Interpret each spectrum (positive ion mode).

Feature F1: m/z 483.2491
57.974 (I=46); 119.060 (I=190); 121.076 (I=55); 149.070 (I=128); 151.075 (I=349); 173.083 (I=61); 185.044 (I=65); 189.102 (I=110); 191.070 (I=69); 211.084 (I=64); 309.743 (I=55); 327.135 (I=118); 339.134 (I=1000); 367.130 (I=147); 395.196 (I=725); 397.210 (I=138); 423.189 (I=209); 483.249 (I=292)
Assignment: Small ions: 151.075 C9H11O2+, 121.076 C7H9N2+, 119.060 C7H7N2+. Retention 5.9 min.

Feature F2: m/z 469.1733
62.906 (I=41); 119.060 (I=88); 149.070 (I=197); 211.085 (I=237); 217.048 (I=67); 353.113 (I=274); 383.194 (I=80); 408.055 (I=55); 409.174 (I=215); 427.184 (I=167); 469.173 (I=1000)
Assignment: [M+Na]+ of C26H26N2O5; probably Cc1c(OCC(=O)N2CC3CC(C2)c2cccc(=O)n2C3)ccc2c3c(c(=O)oc12)CCC3 or a near isomer. Class: Lupin alkaloids. Another ion of the same compound would help confirm this. Retention 6.0 min.
Peak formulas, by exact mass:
- 469.173 precursor
- 409.174 C23H25N2O5+ (loss of C3HNa)
- 353.113 C19H17N2O5+
- 211.085 C11H12N2NaO+
- 149.070 C8H9N2O+
- 119.060 C7H7N2+

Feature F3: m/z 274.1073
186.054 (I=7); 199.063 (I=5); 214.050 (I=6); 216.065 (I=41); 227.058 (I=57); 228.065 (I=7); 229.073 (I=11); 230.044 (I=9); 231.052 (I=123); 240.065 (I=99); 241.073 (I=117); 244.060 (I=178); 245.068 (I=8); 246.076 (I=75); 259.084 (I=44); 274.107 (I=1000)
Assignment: [M+H]+ of C15H15NO4; probably 4-ethoxy-7,8-dimethoxyfuro[2,3-b]quinoline, CCOc1c2ccoc2nc2c(OC)c(OC)ccc12 or a near isomer. Class: Quinolines and derivatives. Retention 6.0 min.
Peak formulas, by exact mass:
- 274.107 precursor
- 259.084 C14H13NO4+•
- 246.076 C13H12NO4+ (loss of C2H4)
- 244.060 C13H10NO4+ (loss of C2H6)
- 241.073 C14H11NO3+•
- 240.065 C14H10NO3+ (loss of CH6O)
- 231.052 C12H9NO4+•
- 230.044 C12H8NO4+ (loss of C3H8)
- 228.065 C13H10NO3+ (loss of C2H6O)
- 227.058 C13H9NO3+•
- 216.065 C12H10NO3+ (loss of C3H6O)
- 186.054 C11H8NO2+ (loss of C4H8O2)
Candidates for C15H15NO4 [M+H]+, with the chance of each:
- 33% 4-ethoxy-7,8-dimethoxyfuro[2,3-b]quinoline, CCOc1c2ccoc2nc2c(OC)c(OC)ccc12
- 18% 7-ethoxy-4,8-dimethoxyfuro[2,3-b]quinoline, CCOc1ccc2c(OC)c3ccoc3nc2c1OC
- 5% 9-ethyl-7,8-dimethoxyfuro[2,3-b]quinolin-4-one, CCn1c2occc2c(=O)c2ccc(OC)c(OC)c21
- 44% other

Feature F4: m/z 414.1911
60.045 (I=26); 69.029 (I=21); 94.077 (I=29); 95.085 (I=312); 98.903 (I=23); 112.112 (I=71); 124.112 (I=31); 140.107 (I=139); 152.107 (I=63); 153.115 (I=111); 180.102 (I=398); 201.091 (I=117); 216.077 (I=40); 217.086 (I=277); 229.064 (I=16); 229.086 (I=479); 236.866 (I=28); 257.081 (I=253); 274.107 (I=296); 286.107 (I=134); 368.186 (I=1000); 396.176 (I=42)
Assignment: Tentatively O=C(COc1ccc2c3c(c(=O)oc2c1)CCCC3)NCC1CCC(C(=O)O)CC1 or a related isomer (C23H27NO6, [M+H]+). Class: Coumarins and derivatives. Retention 6.1 min.
Peak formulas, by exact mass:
- 368.186 C22H26NO4+ (loss of CH2O2)
- 286.107 C16H16NO4+
- 274.107 C15H16NO4+
- 257.081 C15H13O4+
- 229.086 C14H13O3+
- 217.086 C13H13O3+
- 201.091 C13H13O2+
- 180.102 C10H14NO2+
- 152.107 C9H14NO+
- 140.107 C8H14NO+
- 112.112 C7H14N+
- 95.085 C7H11+
Candidates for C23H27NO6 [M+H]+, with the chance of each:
- 8% Cc1c(OCC(=O)NCC2CCC(C(=O)O)CC2)ccc2c3c(c(=O)oc12)CCC3
- 4% O=C(COc1ccc2c3c(c(=O)oc2c1)CCCC3)NCC1CCC(C(=O)O)CC1
- 88% other

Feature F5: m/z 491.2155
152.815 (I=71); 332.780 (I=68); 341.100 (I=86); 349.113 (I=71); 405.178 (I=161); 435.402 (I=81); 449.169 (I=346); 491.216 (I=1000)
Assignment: Losses from the precursor: C3H6 to 449.169. Candidate ion formulas, none certain: C21H36N2O9P+ (score 0.18, explains 54%). Retention 6.2 min.

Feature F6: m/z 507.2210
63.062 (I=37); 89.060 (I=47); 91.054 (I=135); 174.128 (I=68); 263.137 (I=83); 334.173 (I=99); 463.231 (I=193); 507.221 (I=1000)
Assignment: Losses from the precursor: CO2 to 463.231. Small ions: 174.128 C12H16N+, 91.054 C7H7+, 89.060 C4H9O2+. Commonly read as 91.054 (benzyl or tropylium), 89.060 (polyethylene glycol unit), though other structures fit. Retention 6.3 min.

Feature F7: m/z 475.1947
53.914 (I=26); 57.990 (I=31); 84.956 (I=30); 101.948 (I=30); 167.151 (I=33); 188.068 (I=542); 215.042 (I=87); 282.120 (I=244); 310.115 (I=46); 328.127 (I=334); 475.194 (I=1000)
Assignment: Tentatively CC(C)CC(NC(=O)N1CC(=O)Nc2ccccc21)C(=O)NC(Cc1ccccc1)C(=O)O or a related isomer (C24H28N4O5, [M+Na]+). Class: Carboxylic acids and derivatives. Another ion of the same compound would help confirm this. Retention 6.3 min.
Peak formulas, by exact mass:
- 475.194 precursor
- 328.127 C15H19N3NaO4+
- 282.120 C14H17N3NaO2+
- 215.042 C9H8N2NaO3+
- 188.068 C9H11NNaO2+

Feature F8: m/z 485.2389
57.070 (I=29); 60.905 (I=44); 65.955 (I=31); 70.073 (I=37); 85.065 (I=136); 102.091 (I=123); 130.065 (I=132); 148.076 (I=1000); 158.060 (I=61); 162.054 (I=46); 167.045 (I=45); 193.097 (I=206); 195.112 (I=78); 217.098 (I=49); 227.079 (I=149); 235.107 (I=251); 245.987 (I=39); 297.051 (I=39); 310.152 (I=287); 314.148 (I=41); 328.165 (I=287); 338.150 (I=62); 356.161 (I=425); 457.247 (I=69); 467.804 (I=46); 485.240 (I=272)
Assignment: Small ions: 158.060 C10H8NO+, 130.065 C9H8N+, 102.091 C5H12NO+, 85.065 C5H9O+. Retention 6.3 min.

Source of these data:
Mass spectrometer: Q Exactive
Preparation in this study: Natural product library mixture, with and without UV exposure, analysed by LC-MS on a Q Exactive.
Sample metadata: treatment: UV light exposure; material: natural products mixture
Dataset: NIH Natural products mixture exposed to UV light
Tags: Natural Products
Accession: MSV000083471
